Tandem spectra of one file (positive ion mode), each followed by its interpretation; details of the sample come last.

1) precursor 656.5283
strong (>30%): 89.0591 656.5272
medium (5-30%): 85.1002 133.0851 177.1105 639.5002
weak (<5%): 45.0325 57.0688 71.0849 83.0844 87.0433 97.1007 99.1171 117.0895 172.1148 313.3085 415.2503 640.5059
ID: Tentatively CCCCCCCCCCCCCCCCOCCOCCOCCOCCOCCOCCOCCOCCOCCO or a related isomer (C34H70O10, [M+NH4]+). Likely class: Organooxygen compounds. Retention 11.9 min.
Structure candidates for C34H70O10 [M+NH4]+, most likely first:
- CCCCCCCCCCCCCCCCOCCOCCOCCOCCOCCOCCOCCOCCOCCO 66%
- other 34%
Peak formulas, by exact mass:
- 45.0325 C2H5O+
- 71.0849 C5H11+
- 85.1002 C6H13+
- 87.0433 C4H7O2+
- 99.1171 C7H15+
- 639.5002 C34H71O10+ loss of NH3
- 656.5272 C34H74NO10+ precursor

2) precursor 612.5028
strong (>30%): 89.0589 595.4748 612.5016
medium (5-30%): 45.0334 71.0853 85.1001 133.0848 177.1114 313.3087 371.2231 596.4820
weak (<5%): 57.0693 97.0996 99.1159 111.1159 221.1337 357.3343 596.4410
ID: Tentatively CCCCCCCCCCCCCCCCOCCOCCOCCOCCOCCOCCOCCOCCO or a related isomer (C32H66O9, [M+NH4]+). Retention 11.9 min.
Structure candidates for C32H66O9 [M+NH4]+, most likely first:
- CCCCCCCCCCCCCCCCOCCOCCOCCOCCOCCOCCOCCOCCO 52%
- other 48%
Peak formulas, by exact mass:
- 45.0334 C2H5O+
- 71.0853 C5H11+
- 85.1001 C6H13+
- 313.3087 C20H41O2+
- 595.4748 C32H67O9+ loss of NH3
- 612.5016 C32H70NO9+ precursor

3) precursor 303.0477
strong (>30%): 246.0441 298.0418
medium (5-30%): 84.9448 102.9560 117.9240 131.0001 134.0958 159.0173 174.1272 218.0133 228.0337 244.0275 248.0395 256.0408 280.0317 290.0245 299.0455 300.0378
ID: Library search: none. No formula scored well. Retention 11.9 min.

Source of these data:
Species: Streptomyces sp. BRA-346
MS platform: ESI-qQTOF Impact II
Preparation in this study: Ethyl acetate extraction of 7-day cultures in A1 medium, resuspended in DMSO; BEH C18 UPLC, Bruker Impact II qTOF, positive mode, data-dependent MS/MS.
Extract: ethyl acetate crude extract
Method: positive mode UPLC-MS/MS
Treatment: no elicitor
Study: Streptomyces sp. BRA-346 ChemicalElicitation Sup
Tags: Marine Bacteria, Chemical Elicitation, Epoxyketone peptides, Proteasome inhibitors, Metabolomics, NP3_MS_Workflow
MassIVE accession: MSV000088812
